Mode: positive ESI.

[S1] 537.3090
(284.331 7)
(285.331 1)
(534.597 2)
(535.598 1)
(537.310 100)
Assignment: Tentative composition C31H47NaO4P+. Another ion of the same compound would help confirm this. Retention time: 494 s.

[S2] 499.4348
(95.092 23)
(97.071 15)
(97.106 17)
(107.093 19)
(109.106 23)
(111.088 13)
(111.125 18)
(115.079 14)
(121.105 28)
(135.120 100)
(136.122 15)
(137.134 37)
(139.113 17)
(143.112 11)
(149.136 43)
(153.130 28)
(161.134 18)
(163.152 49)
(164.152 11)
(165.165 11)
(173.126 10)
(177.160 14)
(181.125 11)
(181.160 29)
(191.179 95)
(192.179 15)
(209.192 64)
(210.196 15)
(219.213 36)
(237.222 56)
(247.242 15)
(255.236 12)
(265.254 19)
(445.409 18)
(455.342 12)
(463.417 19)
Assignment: Likely formula C30H58O5 ([M+H]+, ion C30H59O5+). Much of the strong signal is not assigned to this ion. Retention time: 498 s.

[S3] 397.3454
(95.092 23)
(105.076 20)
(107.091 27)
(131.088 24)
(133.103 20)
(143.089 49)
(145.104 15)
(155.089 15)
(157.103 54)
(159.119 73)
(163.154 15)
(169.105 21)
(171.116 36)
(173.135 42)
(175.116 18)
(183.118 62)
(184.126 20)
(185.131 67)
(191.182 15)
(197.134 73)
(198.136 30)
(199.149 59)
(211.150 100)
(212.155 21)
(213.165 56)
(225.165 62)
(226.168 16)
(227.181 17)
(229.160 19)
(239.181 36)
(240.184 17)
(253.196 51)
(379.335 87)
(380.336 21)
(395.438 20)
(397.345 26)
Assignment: Ion formula C28H45O+; adduct and structure open. Retention time: 498 s.

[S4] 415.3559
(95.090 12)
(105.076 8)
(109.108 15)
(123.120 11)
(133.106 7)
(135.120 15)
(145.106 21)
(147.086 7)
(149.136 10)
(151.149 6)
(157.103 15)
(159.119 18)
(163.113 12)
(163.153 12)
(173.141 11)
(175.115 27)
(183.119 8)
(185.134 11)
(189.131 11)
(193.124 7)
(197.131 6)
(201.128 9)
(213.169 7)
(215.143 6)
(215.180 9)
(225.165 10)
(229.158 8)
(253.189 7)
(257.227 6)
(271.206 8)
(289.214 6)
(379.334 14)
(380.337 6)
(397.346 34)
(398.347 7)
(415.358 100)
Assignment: Ion formula C28H47O2+; adduct and structure open. A better scan would help confirm this. Retention time: 502 s.

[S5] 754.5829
(105.073 5)
(109.106 6)
(119.090 8)
(131.090 11)
(133.104 8)
(135.120 8)
(145.104 24)
(147.119 5)
(159.120 17)
(184.075 14)
(191.181 9) C14H23+
(193.197 18) C14H25+
(231.211 5) C17H27+
(245.228 36) C18H29+
(246.230 11)
(247.240 8)
(257.227 63) C19H29+
(258.231 14)
(259.242 5) C19H31+
(262.254 11) C18H32N+
(274.253 100) C19H32N+
(275.238 68) C19H31O+
(276.244 14)
(290.246 12)
(292.264 43) C19H34NO+
(293.270 8)
(300.290 19) C18H38NO2+
(364.318 8)
(380.317 7) C23H42NO3+
(556.509 23)
(557.512 11)
(558.522 10)
(574.520 19) C37H68NO3+
(575.521 11) C41H67O+
(576.521 6)
(736.577 6) C43H78NO8+
Assignment: Likely formula C43H79NO9 ([M+H]+, ion C43H80NO9+). Likely class: Sphingolipids. Estimated probability 0.98. Retention time: 510 s.

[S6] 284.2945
(95.092 3)
(97.093 1)
(97.108 1)
(98.101 3)
(109.111 1)
(111.122 1)
(112.115 1)
(123.123 1)
(124.128 1)
(126.133 1)
(140.146 1)
(151.064 1)
(182.191 2) C12H24N+
(186.193 1)
(196.200 1)
(200.211 1)
(210.227 1)
(224.247 1)
(225.244 1)
(228.233 1)
(238.249 1)
(240.169 1)
(252.271 2) C17H34N+
(264.258 1)
(266.284 19) C18H36N+
(267.284 6)
(282.278 1)
(284.294 100) C18H38NO+ (precursor)
Assignment: Likely formula C18H37NO ([M+H]+, ion C18H38NO+). A better scan would help confirm this. Estimated probability 0.85. Retention time: 511 s.

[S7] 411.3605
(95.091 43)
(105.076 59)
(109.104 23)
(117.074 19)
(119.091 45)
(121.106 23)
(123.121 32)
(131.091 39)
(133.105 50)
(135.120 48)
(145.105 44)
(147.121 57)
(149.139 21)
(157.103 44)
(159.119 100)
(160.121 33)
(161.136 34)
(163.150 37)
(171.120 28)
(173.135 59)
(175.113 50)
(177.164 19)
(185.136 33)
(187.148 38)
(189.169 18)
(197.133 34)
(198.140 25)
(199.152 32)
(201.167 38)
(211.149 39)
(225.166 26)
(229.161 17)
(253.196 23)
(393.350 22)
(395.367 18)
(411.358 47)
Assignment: Ion formula C29H47O+; adduct and structure open. A better scan would help confirm this. Much of the strong signal is not assigned to this ion. Retention time: 513 s.

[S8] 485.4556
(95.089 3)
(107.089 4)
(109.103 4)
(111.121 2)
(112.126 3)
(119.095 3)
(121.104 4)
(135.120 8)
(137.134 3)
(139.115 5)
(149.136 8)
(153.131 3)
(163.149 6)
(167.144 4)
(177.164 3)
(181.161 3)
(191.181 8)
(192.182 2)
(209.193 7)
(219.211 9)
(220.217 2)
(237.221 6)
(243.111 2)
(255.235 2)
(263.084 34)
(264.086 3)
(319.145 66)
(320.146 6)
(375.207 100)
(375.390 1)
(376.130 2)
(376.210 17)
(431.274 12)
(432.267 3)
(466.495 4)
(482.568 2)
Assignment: Likely formula C30H60O4 ([M+H]+, ion C30H61O4+). Much of the strong signal is not assigned to this ion. Retention time: 517 s.

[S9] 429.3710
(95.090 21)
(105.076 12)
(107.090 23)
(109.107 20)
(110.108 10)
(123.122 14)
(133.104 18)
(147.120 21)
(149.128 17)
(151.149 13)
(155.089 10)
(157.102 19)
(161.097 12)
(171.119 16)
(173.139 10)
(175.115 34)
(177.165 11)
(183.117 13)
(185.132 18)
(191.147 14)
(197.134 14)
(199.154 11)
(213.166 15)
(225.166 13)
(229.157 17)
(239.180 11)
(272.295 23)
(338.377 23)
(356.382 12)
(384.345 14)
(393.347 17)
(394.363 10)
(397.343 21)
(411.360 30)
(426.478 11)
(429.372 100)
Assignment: Ion formula C29H49O2+; adduct and structure open. Much of the strong signal is not assigned to this ion. Retention time: 518 s.

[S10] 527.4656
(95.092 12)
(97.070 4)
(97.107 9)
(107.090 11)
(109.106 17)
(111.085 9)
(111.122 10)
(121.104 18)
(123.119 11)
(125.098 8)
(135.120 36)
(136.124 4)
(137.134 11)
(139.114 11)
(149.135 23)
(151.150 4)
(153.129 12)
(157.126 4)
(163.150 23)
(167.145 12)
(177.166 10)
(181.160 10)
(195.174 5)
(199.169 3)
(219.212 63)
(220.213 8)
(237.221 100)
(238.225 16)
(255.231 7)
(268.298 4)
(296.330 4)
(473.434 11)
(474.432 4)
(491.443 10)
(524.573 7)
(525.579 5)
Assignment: Tentative composition C32H63O5+. A better scan would help confirm this. Retention time: 520 s.

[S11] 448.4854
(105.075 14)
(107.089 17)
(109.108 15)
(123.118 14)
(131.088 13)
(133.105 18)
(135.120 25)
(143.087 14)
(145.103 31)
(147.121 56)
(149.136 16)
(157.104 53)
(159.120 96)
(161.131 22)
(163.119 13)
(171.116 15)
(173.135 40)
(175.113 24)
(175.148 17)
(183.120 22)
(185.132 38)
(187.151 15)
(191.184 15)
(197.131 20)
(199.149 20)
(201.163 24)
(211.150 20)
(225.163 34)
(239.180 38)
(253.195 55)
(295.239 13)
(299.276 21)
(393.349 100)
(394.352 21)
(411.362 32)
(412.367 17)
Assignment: Low-mass fragments fit 143.087 C11H11+, 123.118 C9H15+. Retention time: 521 s.

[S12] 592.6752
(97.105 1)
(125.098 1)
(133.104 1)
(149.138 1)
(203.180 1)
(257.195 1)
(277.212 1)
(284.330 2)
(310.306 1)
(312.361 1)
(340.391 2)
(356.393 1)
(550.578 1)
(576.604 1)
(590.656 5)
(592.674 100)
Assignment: Ion formula C41H86N+; adduct and structure open. A better scan would help confirm this. Retention time: 522 s.

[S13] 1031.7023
(277.215 13) C16H30NaO2+
(333.203 15) C18H30NaO4+
(335.218 20)
(433.251 10)
(447.275 11)
(487.267 10)
(503.255 10)
(505.278 14)
(557.344 12)
(559.326 11)
(561.363 11)
(599.362 12)
(601.366 11)
(617.366 11)
(629.370 15)
(631.377 11)
(643.376 11)
(699.456 12)
(727.473 13)
(755.473 11) C44H68O8P+
(757.487 11) C44H70O8P+
(769.500 17)
(770.489 13)
(771.505 15)
(783.496 14)
(785.490 11) C47H71NaO6P+
(795.485 10)
(813.481 15)
(813.584 11)
(857.579 15) C50H82O9P+
(901.562 16)
(943.618 73) C56H89NaO8P+
(944.616 41)
(945.625 12)
(1029.696 27)
(1031.705 100) C61H101NaO9P+ (precursor)
Assignment: [M+Na]+ of C61H101O9P; a weak lead is mannosyl undecaprenyl phosphate, CC(C)=CCCC(C)=CCCC(C)=CCCC(C)=CCCC(C)=CCCC(C)=CCCC(C)=CCCC(C)=CCCC(C)=CCCC(C)=CCCC(C)=CCOP(=O)(O)OC1OC(CO)C(O)C(O)C1O or something close to it. Another ion of the same compound would help confirm this. Estimated probability 0.65. Retention time: 526 s.

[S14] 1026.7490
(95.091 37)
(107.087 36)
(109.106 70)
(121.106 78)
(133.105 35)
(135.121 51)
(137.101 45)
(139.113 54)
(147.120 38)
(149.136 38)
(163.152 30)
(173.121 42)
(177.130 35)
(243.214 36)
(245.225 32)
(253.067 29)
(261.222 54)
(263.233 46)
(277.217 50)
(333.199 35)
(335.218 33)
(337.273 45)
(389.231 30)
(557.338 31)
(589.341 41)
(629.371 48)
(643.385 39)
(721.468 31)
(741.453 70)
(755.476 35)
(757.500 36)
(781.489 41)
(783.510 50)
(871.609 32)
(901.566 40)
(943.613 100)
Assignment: Tentative composition C61H105NO9P+. Much of the strong signal is not assigned to this ion. Retention time: 529 s.

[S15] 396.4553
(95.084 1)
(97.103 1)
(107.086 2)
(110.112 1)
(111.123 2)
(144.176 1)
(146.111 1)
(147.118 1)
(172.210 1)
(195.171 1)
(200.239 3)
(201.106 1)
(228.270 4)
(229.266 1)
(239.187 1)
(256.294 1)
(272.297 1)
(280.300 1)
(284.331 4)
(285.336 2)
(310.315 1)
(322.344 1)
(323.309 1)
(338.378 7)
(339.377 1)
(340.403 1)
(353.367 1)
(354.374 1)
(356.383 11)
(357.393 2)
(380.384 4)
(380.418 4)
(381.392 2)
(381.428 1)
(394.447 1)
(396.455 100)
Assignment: Low-mass fragments fit 147.118 C11H15+, 144.176 C9H22N+, 107.086 C8H11+, 97.103 C7H13+. Retention time: 530 s.

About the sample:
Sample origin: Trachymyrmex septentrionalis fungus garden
Acquired on: maXis
Material: fungus garden
Extract: dichloromethane:methanol 2:1
Time: day 4
Treatment: PBS control
Data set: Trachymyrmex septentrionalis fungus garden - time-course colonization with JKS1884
